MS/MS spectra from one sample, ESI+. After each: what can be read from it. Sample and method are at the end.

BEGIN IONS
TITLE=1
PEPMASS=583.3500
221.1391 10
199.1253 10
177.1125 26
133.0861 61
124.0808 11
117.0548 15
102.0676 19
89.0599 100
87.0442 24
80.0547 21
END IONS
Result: Fragments with one fitting formula: 133.0861 C6H13O3+, 117.0548 C5H9O3+, 89.0599 C4H9O2+, 87.0442 C4H7O2+. RT = 6.9 min

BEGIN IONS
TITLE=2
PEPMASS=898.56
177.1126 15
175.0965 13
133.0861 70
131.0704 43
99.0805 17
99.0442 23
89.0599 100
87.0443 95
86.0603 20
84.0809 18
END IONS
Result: Fragments with one fitting formula: 133.0861 C6H13O3+, 131.0704 C6H11O3+, 99.0805 C6H11O+, 99.0442 C5H7O2+, 89.0599 C4H9O2+, 87.0443 C4H7O2+, 86.0603 C4H8NO+, 84.0809 C5H10N+. RT = 6.9 min

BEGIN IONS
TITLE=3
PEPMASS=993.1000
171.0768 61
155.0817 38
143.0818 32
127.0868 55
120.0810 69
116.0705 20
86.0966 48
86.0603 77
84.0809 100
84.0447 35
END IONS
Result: Fragments with one fitting formula: 171.0768 C7H11N2O3+, 155.0817 C7H11N2O2+, 143.0818 C6H11N2O2+, 127.0868 C6H11N2O+, 120.0810 C8H10N+, 116.0705 C5H10NO2+, 86.0966 C5H12N+, 86.0603 C4H8NO+, 84.0809 C5H10N+, 84.0447 C4H6NO+. RT = 6.9 min

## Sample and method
Source given for the study: environmental samples
Acquired on: Q Exactive
Sample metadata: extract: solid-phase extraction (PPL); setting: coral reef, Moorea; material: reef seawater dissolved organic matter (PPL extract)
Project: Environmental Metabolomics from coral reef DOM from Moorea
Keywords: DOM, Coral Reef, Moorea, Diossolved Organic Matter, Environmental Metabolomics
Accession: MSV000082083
